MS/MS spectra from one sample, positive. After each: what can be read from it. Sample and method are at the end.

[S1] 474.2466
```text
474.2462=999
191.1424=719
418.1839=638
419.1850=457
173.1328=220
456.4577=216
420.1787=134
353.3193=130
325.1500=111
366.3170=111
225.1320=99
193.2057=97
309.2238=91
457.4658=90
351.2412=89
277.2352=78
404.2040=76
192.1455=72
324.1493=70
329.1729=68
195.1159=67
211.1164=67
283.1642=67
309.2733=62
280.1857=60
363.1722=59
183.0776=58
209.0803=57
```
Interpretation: Neutral losses: C4H8 to 418.1839. RT 527 s.

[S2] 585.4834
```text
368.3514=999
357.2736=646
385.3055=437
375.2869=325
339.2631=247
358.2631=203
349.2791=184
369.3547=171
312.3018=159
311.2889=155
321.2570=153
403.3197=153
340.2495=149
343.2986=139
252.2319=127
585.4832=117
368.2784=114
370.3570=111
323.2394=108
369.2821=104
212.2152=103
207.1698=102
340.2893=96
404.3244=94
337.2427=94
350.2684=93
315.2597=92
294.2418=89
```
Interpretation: Tentative composition C33H65N2O6+. RT 528 s.
Annotated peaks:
  585.4832 precursor
  385.3055 C21H41N2O4+
  368.3514 C23H46NO2+
  368.2784 C21H38NO4+
  357.2736 C19H37N2O4+
  340.2495 C19H34NO4+
  339.2631 C19H35N2O3+
  321.2570 C24H33+
  294.2418 C18H32NO2+
  252.2319 C16H30NO+
  207.1698 C9H23N2O3+

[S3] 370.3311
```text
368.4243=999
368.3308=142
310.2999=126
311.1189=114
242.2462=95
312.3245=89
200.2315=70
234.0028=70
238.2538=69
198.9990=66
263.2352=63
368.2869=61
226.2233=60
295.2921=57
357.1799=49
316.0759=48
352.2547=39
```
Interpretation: Tentative composition C22H44NO3+. Much of the strong signal is not assigned to this ion. RT 530 s.

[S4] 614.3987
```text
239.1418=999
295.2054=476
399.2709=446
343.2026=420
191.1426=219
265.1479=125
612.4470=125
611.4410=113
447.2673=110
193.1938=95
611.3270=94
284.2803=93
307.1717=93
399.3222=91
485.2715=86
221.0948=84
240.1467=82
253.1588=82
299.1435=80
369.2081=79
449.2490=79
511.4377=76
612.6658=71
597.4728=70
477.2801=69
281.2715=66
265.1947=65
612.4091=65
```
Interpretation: Tentative composition C43H52NO2+. A better scan would help confirm this. RT 531 s.
Annotated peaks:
  477.2801 C34H37O2+
  449.2490 C32H33O2+
  447.2673 C33H35O+
  299.1435 C22H19O+
  295.2054 C21H27O+
  265.1947 C20H25+
  253.1588 C18H21O+
  239.1418 C17H19O+
  221.0948 C16H13O+
  191.1426 C13H19O+

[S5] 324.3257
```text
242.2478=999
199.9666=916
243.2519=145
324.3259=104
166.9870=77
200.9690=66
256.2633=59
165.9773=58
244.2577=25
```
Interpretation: C21H42NO+; most likely C21H41NO as [M+H]+. No structure assigned. RT 532 s.

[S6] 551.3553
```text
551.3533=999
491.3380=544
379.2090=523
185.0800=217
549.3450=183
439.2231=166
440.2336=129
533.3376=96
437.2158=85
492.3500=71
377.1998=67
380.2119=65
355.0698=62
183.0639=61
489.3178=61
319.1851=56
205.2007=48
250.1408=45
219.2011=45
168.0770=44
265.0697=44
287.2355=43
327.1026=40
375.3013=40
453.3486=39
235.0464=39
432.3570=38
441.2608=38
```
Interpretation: Tentative composition C29H52NaO8+. RT 540 s.
Annotated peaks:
  551.3533 precursor
  491.3380 C29H47O6+
  489.3178 C27H46NaO6+
  437.2158 C21H34NaO8+
  379.2090 C19H32NaO6+
  185.0800 C9H13O4+

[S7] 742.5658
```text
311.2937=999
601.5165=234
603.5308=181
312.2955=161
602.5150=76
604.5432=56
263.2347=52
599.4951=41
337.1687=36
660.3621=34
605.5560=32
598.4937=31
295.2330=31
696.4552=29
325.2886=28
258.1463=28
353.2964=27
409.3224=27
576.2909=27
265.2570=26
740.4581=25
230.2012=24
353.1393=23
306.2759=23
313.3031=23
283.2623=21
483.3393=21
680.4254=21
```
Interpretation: [M+NH4]+ of C38H76O12; a weak lead is CCCCCCCCCCCCCCCCCC(=O)OCCOCCOCCOCCOCCOCCOCCOCCOCCOCCO or something close to it. RT 540 s.
Annotated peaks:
  311.2937 C20H39O2+
Candidates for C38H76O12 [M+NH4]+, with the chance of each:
  61% CCCCCCCCCCCCCCCCCC(=O)OCCOCCOCCOCCOCCOCCOCCOCCOCCOCCO
  39% other

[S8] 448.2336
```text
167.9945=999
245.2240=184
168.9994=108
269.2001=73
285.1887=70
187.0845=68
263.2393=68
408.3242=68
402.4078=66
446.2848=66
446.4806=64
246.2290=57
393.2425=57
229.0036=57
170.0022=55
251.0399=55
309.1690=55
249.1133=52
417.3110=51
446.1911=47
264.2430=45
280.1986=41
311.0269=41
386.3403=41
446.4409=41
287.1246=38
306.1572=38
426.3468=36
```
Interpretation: Tentative composition C25H38NO2S2+. A better scan would help confirm this. RT 542 s.

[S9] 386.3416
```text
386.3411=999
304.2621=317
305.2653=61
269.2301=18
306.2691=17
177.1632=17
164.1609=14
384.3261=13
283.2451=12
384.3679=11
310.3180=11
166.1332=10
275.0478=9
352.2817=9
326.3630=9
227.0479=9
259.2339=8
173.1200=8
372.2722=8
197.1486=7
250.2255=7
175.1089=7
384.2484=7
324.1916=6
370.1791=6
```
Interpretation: Tentative composition C26H44NO+. A better scan would help confirm this. RT 542 s.
Annotated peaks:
  386.3411 precursor
  304.2621 C20H34NO+
  177.1632 C13H21+

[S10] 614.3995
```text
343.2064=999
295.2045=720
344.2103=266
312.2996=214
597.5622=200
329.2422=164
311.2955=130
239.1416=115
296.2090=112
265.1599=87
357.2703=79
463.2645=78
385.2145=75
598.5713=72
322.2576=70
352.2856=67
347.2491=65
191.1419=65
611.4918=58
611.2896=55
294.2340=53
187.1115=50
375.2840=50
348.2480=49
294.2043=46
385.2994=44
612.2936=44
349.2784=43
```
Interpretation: Tentative composition C43H52NO2+. RT 544 s.
Annotated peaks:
  463.2645 C33H35O2+
  385.2145 C27H29O2+
  343.2064 C25H27O+
  311.2955 C20H39O2+
  295.2045 C21H27O+
  239.1416 C17H19O+
  191.1419 C13H19O+
  187.1115 C13H15O+

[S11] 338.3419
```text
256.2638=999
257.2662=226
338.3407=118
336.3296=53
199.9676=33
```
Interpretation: [M+H]+ of C22H43NO; a weak lead is N-cyclohexylhexadecanamide, CCCCCCCCCCCCCCCC(=O)NC1CCCCC1 or something close to it. A better scan would help confirm this. RT 545 s.
Annotated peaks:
  338.3407 precursor
  256.2638 C16H34NO+
Candidates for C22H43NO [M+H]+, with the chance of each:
  67% N-cyclohexylhexadecanamide, CCCCCCCCCCCCCCCC(=O)NC1CCCCC1
  33% other

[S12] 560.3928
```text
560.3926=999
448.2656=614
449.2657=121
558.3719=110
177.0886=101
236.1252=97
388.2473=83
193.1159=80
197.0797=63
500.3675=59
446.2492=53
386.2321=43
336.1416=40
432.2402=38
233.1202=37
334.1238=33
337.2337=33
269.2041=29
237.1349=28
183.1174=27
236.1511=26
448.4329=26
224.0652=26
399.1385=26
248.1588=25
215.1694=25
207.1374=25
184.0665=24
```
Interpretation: C31H55NNaO6+; most likely C31H55NO6 as [M+Na]+. No structure assigned. A better scan would help confirm this. RT 549 s.
Annotated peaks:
  560.3926 precursor
  448.2656 C23H39NNaO6+
  446.2492 C23H37NNaO6+
  388.2473 C21H35NNaO4+
  337.2337 C18H34NaO4+
  336.1416 C15H23NNaO6+
  236.1252 C11H19NNaO3+
  207.1374 C13H19O2+
  197.0797 C10H13O4+
  183.1174 C14H15+
  177.0886 C9H14NaO2+

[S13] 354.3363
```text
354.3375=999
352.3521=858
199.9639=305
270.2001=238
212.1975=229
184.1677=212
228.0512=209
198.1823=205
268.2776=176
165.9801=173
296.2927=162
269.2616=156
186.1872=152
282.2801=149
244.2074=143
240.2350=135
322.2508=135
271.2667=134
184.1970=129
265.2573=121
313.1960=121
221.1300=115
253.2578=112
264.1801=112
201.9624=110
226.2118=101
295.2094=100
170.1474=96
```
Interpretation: Tentative composition C22H44NO2+. Much of the strong signal is not assigned to this ion. RT 551 s.

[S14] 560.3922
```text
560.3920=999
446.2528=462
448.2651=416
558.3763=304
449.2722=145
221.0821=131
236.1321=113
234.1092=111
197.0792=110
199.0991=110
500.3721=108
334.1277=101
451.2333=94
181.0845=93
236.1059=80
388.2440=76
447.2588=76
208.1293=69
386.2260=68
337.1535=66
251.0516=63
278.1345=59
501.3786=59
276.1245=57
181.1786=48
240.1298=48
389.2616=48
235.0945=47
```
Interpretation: C31H55NNaO6+; most likely C31H55NO6 as [M+Na]+. No structure assigned. A better scan would help confirm this. RT 552 s.
Annotated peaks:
  560.3920 precursor
  449.2722 C23H40NNaO6+•
  448.2651 C23H39NNaO6+
  446.2528 C23H37NNaO6+
  388.2440 C21H35NNaO4+
  251.0516 C10H12NaO6+
  236.1059 C16H14NO+
  235.0945 C11H16NaO4+
  234.1092 C11H17NNaO3+
  199.0991 C13H13NO+•
  197.0792 C8H14NaO4+

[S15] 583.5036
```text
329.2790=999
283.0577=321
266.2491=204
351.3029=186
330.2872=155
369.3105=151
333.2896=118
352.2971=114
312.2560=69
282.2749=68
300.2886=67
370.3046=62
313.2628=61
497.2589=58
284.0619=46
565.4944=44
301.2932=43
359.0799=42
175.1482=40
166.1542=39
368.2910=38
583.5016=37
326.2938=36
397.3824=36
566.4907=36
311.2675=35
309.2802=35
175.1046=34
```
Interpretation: Tentative composition C34H67N2O5+. RT 553 s.
Annotated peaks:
  583.5016 precursor
  565.4944 C34H65N2O4+
  369.3105 C21H41N2O3+
  329.2790 C18H37N2O3+
  313.2628 C21H33N2+
  300.2886 C18H38NO2+
Candidates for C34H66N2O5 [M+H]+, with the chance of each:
  13% 5-amino-2-(8-tridecanoyloxyhexadecanoylamino)pentanoic acid, CCCCCCCCCCCCC(=O)OC(CCCCCCCC)CCCCCCC(=O)NC(CCCN)C(=O)O
  87% other

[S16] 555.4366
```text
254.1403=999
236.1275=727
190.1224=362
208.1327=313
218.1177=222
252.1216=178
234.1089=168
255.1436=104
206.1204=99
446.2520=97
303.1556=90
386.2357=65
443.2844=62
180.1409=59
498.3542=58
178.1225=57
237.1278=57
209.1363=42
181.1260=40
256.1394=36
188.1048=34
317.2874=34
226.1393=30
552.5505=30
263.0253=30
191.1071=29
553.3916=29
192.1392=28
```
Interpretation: C31H59N2O6+; most likely C31H55NO6 as [M+NH4]+. No structure assigned. Another ion of the same compound would help confirm this. RT 556 s.
Annotated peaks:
  303.1556 C13H23N2O6+
  254.1403 C16H18N2O+•
  252.1216 C13H18NO4+
  237.1278 C17H17O+
  236.1275 C13H18NO3+
  218.1177 C13H16NO2+
  208.1327 C12H18NO2+
  190.1224 C12H16NO+
  178.1225 C11H16NO+

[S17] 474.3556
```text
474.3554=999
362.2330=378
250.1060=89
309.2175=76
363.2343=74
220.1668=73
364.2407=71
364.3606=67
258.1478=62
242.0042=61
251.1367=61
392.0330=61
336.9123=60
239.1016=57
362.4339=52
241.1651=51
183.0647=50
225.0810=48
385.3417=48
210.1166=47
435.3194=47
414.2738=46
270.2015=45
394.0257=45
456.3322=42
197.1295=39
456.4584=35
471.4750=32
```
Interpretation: Tentative composition C29H48NO4+. A better scan would help confirm this. RT 558 s.

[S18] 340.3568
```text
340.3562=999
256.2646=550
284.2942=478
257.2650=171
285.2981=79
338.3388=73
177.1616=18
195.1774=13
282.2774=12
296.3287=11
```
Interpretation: Tentative composition C22H46NO+. The call may need more than this one scan. RT 566 s.

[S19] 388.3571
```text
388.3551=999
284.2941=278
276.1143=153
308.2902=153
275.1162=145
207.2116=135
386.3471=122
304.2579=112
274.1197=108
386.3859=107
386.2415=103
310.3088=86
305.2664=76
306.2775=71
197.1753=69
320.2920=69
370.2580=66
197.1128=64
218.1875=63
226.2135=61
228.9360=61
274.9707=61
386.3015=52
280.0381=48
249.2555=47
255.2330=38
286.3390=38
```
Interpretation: Tentative composition C26H46NO+. RT 569 s.

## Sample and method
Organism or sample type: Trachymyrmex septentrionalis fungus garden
Instrument: maXis
Sample metadata: extract: dichloromethane/methanol; material: fungus garden; method: C18 reversed phase, ESI, maXis Q-TOF
Data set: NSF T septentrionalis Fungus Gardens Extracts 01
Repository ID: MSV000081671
